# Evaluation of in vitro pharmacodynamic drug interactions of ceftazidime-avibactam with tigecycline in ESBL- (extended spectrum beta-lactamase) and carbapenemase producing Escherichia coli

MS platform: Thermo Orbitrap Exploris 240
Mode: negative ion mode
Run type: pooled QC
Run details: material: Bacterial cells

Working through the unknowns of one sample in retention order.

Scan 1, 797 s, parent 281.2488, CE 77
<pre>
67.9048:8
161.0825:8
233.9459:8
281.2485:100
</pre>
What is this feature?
Composition C18H33O2-; not identified further.

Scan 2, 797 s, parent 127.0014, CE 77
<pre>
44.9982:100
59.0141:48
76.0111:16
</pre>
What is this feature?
Likely salt cluster ion: C3H4O4Na-. Confidence 0.96.

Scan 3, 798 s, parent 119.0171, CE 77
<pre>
55.0369:5
59.9674:11
60.9753:18 [CHOS- (C3H6O lost)]
73.9141:5
76.9702:57 [CHO2S- (C3H6 lost)]
101.0075:7 [C4H5OS- (H2O lost)]
119.0170:100 [precursor]
</pre>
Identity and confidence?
Ion formula probably C4H7O2S-. Confidence 0.51.
